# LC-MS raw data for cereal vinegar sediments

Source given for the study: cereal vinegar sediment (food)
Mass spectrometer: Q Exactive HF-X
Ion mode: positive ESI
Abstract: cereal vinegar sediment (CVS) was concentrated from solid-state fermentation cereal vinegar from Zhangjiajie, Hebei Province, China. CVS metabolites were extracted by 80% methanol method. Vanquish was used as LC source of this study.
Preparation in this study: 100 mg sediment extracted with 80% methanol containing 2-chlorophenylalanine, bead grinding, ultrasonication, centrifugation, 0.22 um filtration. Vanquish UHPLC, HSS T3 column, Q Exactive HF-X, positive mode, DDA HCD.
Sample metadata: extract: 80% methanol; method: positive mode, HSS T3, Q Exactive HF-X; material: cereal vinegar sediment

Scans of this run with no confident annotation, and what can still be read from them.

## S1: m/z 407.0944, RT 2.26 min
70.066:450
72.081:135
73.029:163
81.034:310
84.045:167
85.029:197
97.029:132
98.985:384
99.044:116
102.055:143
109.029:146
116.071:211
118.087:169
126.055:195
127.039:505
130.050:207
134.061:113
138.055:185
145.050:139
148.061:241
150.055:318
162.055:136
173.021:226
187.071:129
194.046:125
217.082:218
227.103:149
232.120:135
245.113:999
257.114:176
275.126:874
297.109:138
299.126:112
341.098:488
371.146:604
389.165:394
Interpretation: Low-mass fragments fit 138.055 C7H8NO2+, 130.050 C5H8NO3+, 127.039 C6H7O3+, 118.087 C5H12NO2+, 116.071 C5H10NO2+, 109.029 C6H5O2+, 102.055 C4H8NO2+, 99.044 C5H7O2+, 97.029 C5H5O2+, 85.029 C4H5O2+, 84.045 C4H6NO+, 81.034 C5H5O+, 73.029 C3H5O2+, 72.081 C4H10N+, 70.066 C4H8N+.

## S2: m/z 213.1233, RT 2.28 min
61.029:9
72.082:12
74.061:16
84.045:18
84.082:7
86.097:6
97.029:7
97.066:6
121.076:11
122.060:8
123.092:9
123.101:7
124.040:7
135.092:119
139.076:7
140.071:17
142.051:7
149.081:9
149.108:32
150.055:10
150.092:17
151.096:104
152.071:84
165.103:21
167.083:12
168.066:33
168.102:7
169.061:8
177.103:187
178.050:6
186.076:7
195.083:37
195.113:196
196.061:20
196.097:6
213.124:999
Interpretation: Likely formula C10H16N2O3 ([M+H]+, ion C10H17N2O3+).
Peak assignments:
  61.029: C2H5O2+
  72.082: C4H10N+
  74.061: C3H8NO+
  84.045: C4H6NO+
  121.076: C7H9N2+ (loss of C3H8O3)
  122.060: C7H8NO+ (loss of C3H9NO2)
  123.092: C7H11N2+ (loss of C3H6O3)
  135.092: C8H11N2+ (loss of C2H6O3)
  140.071: C7H10NO2+ (loss of C3H7NO)
  149.108: C9H13N2+ (loss of CH2O2 + H2O)
  150.055: C8H8NO2+ (loss of C2H9NO)
  150.092: C9H12NO+ (loss of CH5NO2)
  152.071: C8H10NO2+ (loss of C2H7NO)
  165.103: C9H13N2O+ (loss of CH4O2)
  167.083: C8H11N2O2+ (loss of C2H6O)
  168.066: C8H10NO3+ (loss of C2H7N)
  177.103: C10H13N2O+ (loss of 2 H2O)
  195.113: C10H15N2O2+ (loss of H2O)
  213.124: C10H17N2O3+ (precursor)

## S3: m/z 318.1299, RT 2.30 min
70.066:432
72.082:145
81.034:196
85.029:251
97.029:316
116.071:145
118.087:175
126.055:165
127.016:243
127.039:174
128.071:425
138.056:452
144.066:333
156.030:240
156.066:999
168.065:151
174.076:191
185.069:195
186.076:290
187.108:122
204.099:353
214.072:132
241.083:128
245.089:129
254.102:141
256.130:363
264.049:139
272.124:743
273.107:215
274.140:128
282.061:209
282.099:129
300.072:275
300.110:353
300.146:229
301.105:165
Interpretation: Mass differences fit NH3 to 301.105. Low-mass fragments fit 144.066 C6H10NO3+, 138.056 C7H8NO2+, 128.071 C6H10NO2+, 127.039 C6H7O3+, 126.055 C6H8NO2+, 118.087 C5H12NO2+, 116.071 C5H10NO2+, 97.029 C5H5O2+, 85.029 C4H5O2+, 81.034 C5H5O+, 72.082 C4H10N+, 70.066 C4H8N+.

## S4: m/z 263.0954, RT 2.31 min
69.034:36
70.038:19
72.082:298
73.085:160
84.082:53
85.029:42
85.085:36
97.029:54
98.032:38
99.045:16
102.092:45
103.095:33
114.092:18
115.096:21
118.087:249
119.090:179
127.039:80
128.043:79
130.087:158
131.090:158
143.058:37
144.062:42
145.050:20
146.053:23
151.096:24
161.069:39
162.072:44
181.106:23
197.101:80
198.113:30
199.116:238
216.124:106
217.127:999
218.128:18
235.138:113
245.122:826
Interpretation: Low-mass fragments fit 127.039 C6H7O3+, 97.029 C5H5O2+, 84.082 C5H10N+, 72.082 C4H10N+.

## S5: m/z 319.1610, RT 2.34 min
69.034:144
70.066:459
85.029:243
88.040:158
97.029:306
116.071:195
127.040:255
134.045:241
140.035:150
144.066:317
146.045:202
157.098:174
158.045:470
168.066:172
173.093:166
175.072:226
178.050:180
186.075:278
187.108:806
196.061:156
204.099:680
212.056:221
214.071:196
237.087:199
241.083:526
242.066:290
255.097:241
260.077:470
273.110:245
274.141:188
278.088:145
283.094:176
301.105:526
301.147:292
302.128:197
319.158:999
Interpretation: Mass differences fit CH3NO to 274.141. Low-mass fragments fit 173.093 C7H13N2O3+, 157.098 C7H13N2O2+, 144.066 C6H10NO3+, 140.035 C6H6NO3+, 116.071 C5H10NO2+, 97.029 C5H5O2+, 88.040 C3H6NO2+, 85.029 C4H5O2+, 70.066 C4H8N+, 69.034 C4H5O+.

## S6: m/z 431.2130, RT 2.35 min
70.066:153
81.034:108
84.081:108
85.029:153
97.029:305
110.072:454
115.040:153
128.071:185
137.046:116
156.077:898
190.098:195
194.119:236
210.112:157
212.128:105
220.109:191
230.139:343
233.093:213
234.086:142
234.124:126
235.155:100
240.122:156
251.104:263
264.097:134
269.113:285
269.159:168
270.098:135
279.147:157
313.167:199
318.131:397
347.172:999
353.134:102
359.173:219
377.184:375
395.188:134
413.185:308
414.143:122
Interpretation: Likely formula C18H30N4O8 ([M+H]+, ion C18H31N4O8+). Likely class: Carboxylic acids and derivatives.
Chance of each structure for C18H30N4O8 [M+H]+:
  CC(C)CC(NCC(=O)C(O)C(O)C(O)CO)C(=O)NC(Cc1cnc[nH]1)C(=O)O (in silico): 0.06
  CCC(C)C(NCC(=O)C(O)C(O)C(O)CO)C(=O)NC(Cc1cnc[nH]1)C(=O)O (in silico): 0.04
  other: 0.90
Peak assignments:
  70.066: C4H8N+
  81.034: C5H5O+
  84.081: C5H10N+
  85.029: C4H5O2+
  97.029: C5H5O2+
  110.072: C5H8N3+
  115.040: C5H7O3+
  128.071: C6H10NO2+
  156.077: C6H10N3O2+
  190.098: C10H12N3O+
  194.119: C11H16NO2+
  210.112: C9H14N4O2+•
  212.128: C9H16N4O2+•
  220.109: C11H14N3O2+
  230.139: C11H20NO4+
  233.093: C12H13N2O3+
  234.124: C12H16N3O2+
  235.155: C11H23O5+
  251.104: C12H15N2O4+
  270.098: C12H16NO6+
  279.147: C13H19N4O3+
  318.131: C12H20N3O7+
  377.184: C18H25N4O5+ (loss of 3 H2O)

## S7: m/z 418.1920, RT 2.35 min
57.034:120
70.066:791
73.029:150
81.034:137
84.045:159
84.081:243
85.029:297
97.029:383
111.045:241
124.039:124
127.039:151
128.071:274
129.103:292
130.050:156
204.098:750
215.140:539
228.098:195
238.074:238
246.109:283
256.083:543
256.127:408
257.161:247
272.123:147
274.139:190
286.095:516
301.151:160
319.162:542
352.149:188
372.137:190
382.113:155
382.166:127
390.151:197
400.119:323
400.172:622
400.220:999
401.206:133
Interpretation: Low-mass fragments fit 129.103 C6H13N2O+, 128.071 C6H10NO2+, 111.045 C6H7O2+, 97.029 C5H5O2+, 85.029 C4H5O2+, 84.081 C5H10N+, 84.045 C4H6NO+, 81.034 C5H5O+, 73.029 C3H5O2+, 70.066 C4H8N+, 57.034 C3H5O+.

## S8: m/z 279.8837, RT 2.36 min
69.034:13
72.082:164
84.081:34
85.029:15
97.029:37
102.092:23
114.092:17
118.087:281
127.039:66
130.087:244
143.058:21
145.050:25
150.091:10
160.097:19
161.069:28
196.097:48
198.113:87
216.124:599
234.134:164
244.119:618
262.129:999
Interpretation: Low-mass fragments fit 72.082 C4H10N+.

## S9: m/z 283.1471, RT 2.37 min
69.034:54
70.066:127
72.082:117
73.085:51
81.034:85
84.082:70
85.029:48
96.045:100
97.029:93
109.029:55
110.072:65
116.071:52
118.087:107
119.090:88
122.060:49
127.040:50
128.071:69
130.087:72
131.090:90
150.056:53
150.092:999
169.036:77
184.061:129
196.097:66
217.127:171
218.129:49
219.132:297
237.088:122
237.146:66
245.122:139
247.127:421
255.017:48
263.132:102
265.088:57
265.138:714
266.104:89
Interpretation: Mass differences fit H2O to 265.138, 2 H2O to 247.127. Ranked ion formulas (unconfirmed): C14H23N2O2S+ (score 0.84, explains 66%). If right, neutral C14H22N2O2S, [M+H]+. Assuming C14H23N2O2S+: peaks explained: 265.138 C14H21N2OS+, 247.127 C14H19N2S+, 217.127 C11H21O2S+, 150.092 C9H12NO+, 150.056 C8H8NO2+, 131.090 C7H15S+, 130.087 C6H12NO2+, 128.071 C6H10NO2+, 122.060 C7H8NO+, 119.090 C6H15S+, 118.087 C5H12NO2+, 116.071 C5H10NO2+, 109.029 C6H5O2+, 97.029 C5H5O2+, 96.045 C5H6NO+, 85.029 C4H5O2+, 84.082 C5H10N+, 81.034 C5H5O+, 72.082 C4H10N+, 70.066 C4H8N+, 69.034 C4H5O+.

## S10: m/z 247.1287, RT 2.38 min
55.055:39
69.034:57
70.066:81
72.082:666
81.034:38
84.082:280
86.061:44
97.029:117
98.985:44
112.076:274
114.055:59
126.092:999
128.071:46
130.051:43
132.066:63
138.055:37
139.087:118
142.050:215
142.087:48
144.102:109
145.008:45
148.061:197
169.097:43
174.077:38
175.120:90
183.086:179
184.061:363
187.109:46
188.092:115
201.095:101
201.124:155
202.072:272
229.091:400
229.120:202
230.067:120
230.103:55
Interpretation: Mass differences fit H2O to 229.120, C2H7N to 202.072, CH2O2 to 201.124. Low-mass fragments fit 144.102 C7H14NO2+, 142.050 C6H8NO3+, 139.087 C7H11N2O+, 132.066 C5H10NO3+, 126.092 C7H12NO+, 114.055 C5H8NO2+, 112.076 C6H10NO+, 97.029 C5H5O2+, 84.082 C5H10N+, 72.082 C4H10N+, 70.066 C4H8N+, 69.034 C4H5O+.

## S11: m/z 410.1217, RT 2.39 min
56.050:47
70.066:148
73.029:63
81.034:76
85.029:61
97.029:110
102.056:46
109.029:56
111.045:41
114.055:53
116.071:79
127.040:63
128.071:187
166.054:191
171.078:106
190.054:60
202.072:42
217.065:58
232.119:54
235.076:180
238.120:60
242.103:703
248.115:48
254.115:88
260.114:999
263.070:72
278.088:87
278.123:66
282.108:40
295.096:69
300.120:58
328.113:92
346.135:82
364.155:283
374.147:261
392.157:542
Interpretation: Mass differences fit HCl to 374.147. Low-mass fragments fit 171.078 C7H11N2O3+, 128.071 C6H10NO2+, 127.040 C6H7O3+, 116.071 C5H10NO2+, 114.055 C5H8NO2+, 109.029 C6H5O2+, 97.029 C5H5O2+, 85.029 C4H5O2+, 81.034 C5H5O+, 73.029 C3H5O2+, 70.066 C4H8N+.

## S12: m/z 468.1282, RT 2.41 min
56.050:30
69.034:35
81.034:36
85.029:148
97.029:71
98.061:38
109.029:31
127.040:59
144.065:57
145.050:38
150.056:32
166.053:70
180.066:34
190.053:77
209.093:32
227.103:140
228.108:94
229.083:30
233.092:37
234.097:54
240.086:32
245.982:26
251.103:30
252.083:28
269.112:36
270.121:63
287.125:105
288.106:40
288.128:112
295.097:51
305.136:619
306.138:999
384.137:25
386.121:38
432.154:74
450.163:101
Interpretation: Low-mass fragments fit 127.040 C6H7O3+, 97.029 C5H5O2+, 85.029 C4H5O2+.

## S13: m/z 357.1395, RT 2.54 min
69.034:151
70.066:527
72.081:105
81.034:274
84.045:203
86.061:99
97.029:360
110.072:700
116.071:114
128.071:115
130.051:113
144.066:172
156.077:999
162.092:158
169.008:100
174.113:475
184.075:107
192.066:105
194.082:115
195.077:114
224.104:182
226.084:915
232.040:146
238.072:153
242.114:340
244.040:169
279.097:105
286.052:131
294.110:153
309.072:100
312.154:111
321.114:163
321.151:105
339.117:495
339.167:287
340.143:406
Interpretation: Low-mass fragments fit 174.113 C8H16NO3+, 156.077 C6H10N3O2+, 144.066 C6H10NO3+, 130.051 C5H8NO3+, 128.071 C6H10NO2+, 116.071 C5H10NO2+, 110.072 C5H8N3+, 97.029 C5H5O2+, 86.061 C4H8NO+, 84.045 C4H6NO+, 81.034 C5H5O+, 72.081 C4H10N+, 70.066 C4H8N+, 69.034 C4H5O+.

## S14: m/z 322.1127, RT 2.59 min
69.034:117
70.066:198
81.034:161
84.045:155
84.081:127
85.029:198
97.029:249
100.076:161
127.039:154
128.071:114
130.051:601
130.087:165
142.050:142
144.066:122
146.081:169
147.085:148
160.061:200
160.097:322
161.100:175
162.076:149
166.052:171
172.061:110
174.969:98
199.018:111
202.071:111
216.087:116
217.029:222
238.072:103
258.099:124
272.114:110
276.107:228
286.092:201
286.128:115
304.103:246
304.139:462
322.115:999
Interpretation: Tentative composition C12H20NO9+.
Peak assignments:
  69.034: C4H5O+
  70.066: C4H8N+
  81.034: C5H5O+
  84.045: C4H6NO+
  84.081: C5H10N+
  85.029: C4H5O2+
  97.029: C5H5O2+
  100.076: C5H10NO+
  127.039: C6H7O3+
  128.071: C6H10NO2+
  130.051: C5H8NO3+
  130.087: C6H12NO2+
  142.050: C6H8NO3+
  144.066: C6H10NO3+
  146.081: C6H12NO3+
  160.061: C6H10NO4+
  160.097: C7H14NO3+
  162.076: C6H12NO4+
  172.061: C7H10NO4+
  202.071: C8H12NO5+
  216.087: C9H14NO5+
  238.072: C11H12NO5+ (loss of CH8O4)
  258.099: C11H16NO6+ (loss of CH2O2 + H2O)
  286.092: C12H16NO7+ (loss of 2 H2O)
  304.103: C12H18NO8+ (loss of H2O)
  322.115: C12H20NO9+ (precursor)

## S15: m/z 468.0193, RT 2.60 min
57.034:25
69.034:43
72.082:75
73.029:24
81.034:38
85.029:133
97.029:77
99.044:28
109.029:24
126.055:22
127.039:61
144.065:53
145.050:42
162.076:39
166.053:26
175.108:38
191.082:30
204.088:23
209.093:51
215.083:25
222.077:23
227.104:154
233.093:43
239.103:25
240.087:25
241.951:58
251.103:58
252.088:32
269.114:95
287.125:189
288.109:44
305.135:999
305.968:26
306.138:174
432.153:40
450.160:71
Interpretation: Low-mass fragments fit 127.039 C6H7O3+, 97.029 C5H5O2+, 85.029 C4H5O2+.

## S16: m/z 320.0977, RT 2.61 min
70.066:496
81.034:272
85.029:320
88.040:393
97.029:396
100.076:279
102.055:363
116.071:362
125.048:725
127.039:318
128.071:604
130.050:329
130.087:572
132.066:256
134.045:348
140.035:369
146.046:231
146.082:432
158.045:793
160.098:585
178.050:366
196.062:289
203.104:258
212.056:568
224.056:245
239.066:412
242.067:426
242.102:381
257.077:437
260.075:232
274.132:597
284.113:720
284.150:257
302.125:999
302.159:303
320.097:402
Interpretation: Likely formula C12H17NO9 ([M+H]+, ion C12H18NO9+).
Peak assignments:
  70.066: C4H8N+
  81.034: C5H5O+
  85.029: C4H5O2+
  88.040: C3H6NO2+
  97.029: C5H5O2+
  100.076: C5H10NO+
  102.055: C4H8NO2+
  116.071: C5H10NO2+
  125.048: C6H7NO2+•
  127.039: C6H7O3+
  128.071: C6H10NO2+
  130.050: C5H8NO3+
  130.087: C6H12NO2+
  132.066: C5H10NO3+
  134.045: C4H8NO4+
  140.035: C6H6NO3+
  146.046: C5H8NO4+
  146.082: C6H12NO3+
  158.045: C6H8NO4+
  160.098: C7H14NO3+
  178.050: C9H8NO3+
  196.062: C9H10NO4+
  212.056: C9H10NO5+
  224.056: C10H10NO5+ (loss of C2H8O4)
  242.067: C10H12NO6+ (loss of C2H6O3)
  320.097: C12H18NO9+ (precursor)
